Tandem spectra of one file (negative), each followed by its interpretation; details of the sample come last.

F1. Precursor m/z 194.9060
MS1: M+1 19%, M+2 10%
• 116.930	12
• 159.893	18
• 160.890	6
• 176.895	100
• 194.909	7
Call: Likely inorganic or metal-containing ion. Confidence 0.80. Elutes at 0.2 min.

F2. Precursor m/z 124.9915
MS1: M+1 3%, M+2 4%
• 106.981	55 <C2H3O3S- (loss of H2O)>
• 122.976	6
• 124.992	100 <C2H5O4S- (precursor)>
Call: Ion C2H5O4S-, likely [M-H]- of C2H6O4S; structure open. Confidence 0.98. Elutes at 0.4 min.
Structure candidates for C2H6O4S [M-H]-, most likely first: Isethionic acid, O=S(=O)(O)CCO (0.50); 1-hydroxyethane-1-sulfonic acid, CC(O)S(=O)(=O)O (0.05); not listed (0.45)

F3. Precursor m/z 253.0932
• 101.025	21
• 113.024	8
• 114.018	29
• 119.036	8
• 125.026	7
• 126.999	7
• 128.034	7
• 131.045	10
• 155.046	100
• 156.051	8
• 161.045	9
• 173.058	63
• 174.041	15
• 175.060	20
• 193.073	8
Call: Composition C9H17O8-; not identified further. This scan alone may not settle the call. Some main peaks are unassigned, so the spectrum may be mixed. Elutes at 0.4 min.

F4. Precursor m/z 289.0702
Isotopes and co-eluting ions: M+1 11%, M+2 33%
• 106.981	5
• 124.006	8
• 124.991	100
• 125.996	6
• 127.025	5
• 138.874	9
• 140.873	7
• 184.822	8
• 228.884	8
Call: Composition C9H18ClO8-; not identified further. Another ion of the same compound would help confirm this. Some main peaks are unassigned, so the spectrum may be mixed. Elutes at 0.4 min.

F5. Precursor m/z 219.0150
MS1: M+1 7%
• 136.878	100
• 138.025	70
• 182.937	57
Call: Composition C7H7O8-; not identified further. This scan alone may not settle the call. Some main peaks are unassigned, so the spectrum may be mixed. Elutes at 0.4 min.

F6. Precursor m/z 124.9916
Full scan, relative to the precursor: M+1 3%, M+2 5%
• 106.981	74 <C2H3O3S- (loss of H2O)>
• 122.977	3
• 124.991	100 <C2H5O4S- (precursor)>
Call: Likely Isethionic acid, O=S(=O)(O)CCO (C2H6O4S, [M-H]-). Confidence 0.73. Elutes at 0.5 min.
Structure candidates for C2H6O4S [M-H]-, most likely first: Isethionic acid, O=S(=O)(O)CCO (0.73); not listed (0.27)

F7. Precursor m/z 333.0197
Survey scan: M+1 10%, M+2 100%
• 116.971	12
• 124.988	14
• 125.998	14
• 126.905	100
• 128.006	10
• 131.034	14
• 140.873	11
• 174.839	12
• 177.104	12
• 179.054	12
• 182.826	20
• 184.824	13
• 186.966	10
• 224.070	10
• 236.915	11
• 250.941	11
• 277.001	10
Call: Ion formula probably C9H18BrO8-. This scan alone may not settle the call. Elutes at 0.5 min.

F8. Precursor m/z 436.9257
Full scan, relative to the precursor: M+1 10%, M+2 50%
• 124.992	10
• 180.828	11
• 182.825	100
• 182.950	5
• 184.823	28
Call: Likely inorganic or metal-containing ion. Confidence 0.80. Elutes at 0.5 min.

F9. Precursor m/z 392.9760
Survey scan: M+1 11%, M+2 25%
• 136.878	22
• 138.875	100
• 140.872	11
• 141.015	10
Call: Likely inorganic or metal-containing ion. Confidence 0.80. Elutes at 0.5 min.

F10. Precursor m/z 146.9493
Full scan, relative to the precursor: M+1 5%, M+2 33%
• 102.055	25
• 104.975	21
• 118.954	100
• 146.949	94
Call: Likely inorganic or metal-containing ion. Confidence 0.80. Elutes at 0.5 min.

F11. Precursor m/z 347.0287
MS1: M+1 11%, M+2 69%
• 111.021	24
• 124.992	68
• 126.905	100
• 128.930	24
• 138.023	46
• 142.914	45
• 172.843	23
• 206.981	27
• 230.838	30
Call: Likely inorganic or metal-containing ion. This scan alone may not settle the call. Confidence 0.78. Elutes at 0.5 min.

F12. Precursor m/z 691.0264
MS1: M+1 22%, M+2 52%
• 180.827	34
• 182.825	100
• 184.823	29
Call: Likely inorganic or metal-containing ion. Confidence 0.80. Elutes at 0.5 min.

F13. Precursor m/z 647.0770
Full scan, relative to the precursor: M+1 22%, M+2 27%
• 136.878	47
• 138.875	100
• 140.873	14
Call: Likely inorganic or metal-containing ion. Confidence 0.80. Elutes at 0.5 min.

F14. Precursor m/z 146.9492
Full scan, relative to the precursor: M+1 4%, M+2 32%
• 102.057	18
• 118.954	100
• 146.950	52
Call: Likely inorganic or metal-containing ion. Confidence 0.80. Elutes at 0.5 min.

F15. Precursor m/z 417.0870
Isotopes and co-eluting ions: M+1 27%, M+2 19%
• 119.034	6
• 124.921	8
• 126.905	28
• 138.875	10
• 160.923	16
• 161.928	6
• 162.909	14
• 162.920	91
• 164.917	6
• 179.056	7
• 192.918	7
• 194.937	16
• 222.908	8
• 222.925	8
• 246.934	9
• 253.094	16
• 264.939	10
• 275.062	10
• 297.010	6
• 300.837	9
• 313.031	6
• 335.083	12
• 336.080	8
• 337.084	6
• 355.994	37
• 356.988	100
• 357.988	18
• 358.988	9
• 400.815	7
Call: Likely inorganic or metal-containing ion. Confidence 0.80. Elutes at 0.5 min.

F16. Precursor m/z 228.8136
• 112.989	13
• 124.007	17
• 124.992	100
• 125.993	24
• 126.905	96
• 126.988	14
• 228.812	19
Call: Likely inorganic or metal-containing ion. Confidence 0.80. The spectrum may be mixed. Elutes at 0.6 min.

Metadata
Source: Asparagopsis taxiformis
MS platform: Bruker timsTOF
Study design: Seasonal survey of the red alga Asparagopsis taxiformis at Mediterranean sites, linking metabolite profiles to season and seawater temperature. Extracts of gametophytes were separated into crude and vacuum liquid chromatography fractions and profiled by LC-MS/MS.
Sample metadata: sampling year: 2022; time: Spring; extract: crude extract; material: gametophyte thalli
Dataset: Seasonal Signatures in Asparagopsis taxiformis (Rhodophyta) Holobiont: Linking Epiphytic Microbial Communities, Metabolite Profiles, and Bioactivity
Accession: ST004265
